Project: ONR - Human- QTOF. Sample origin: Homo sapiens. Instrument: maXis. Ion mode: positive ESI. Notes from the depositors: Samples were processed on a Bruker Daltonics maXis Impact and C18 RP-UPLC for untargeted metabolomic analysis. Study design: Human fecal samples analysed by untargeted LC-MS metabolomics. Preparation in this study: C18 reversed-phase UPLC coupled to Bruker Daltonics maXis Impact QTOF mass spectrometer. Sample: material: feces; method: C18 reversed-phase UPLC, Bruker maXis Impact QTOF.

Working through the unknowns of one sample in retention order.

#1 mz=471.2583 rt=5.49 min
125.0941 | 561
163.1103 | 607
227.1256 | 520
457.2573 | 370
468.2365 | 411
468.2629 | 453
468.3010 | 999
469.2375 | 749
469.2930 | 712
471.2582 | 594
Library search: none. Formula: undetermined.

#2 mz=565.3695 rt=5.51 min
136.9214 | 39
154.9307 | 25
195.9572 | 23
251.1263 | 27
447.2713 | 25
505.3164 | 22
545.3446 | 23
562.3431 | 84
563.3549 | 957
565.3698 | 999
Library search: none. Candidate ion formulas, none certain: C32H53O8+ (74% of fragment height).

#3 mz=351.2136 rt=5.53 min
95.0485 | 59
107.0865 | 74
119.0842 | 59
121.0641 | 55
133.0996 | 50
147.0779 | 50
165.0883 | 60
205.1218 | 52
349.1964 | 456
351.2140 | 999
Ion formula probably C20H31O5+. This scan alone may not settle the call.

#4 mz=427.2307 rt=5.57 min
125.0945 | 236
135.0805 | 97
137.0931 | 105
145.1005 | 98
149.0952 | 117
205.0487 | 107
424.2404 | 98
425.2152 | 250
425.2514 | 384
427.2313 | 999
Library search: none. Formula: undetermined. Low-mass fragments fit 145.1005 C11H13+.

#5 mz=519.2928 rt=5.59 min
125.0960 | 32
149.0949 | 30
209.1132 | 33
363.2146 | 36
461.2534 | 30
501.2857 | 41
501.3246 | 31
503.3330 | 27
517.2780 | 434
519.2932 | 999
Ion formula probably C27H44NaO8+. This scan alone may not settle the call.

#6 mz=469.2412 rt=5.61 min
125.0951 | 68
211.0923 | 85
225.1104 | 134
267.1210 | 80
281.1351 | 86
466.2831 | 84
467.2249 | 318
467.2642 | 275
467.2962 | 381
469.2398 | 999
Composition C22H38NaO9+; not identified further.

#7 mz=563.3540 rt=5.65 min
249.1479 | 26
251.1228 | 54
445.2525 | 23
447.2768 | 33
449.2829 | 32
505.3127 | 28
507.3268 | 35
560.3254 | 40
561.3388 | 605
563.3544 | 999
Ion formula probably C30H52NaO8+. This scan alone may not settle the call.

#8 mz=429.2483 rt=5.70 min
121.0991 | 379 = C9H13+
125.0952 | 999 = C8H13O+
133.1000 | 522 = C10H13+
139.1096 | 717 = C9H15O+
151.1099 | 574 = C10H15O+
171.1009 | 546 = C9H15O3+
253.1419 | 460 = C14H21O4+
426.2537 | 586
427.2222 | 412
427.2648 | 581
Likely formula C22H36O8 ([M+H]+, ion C22H37O8+). Confidence 0.87.
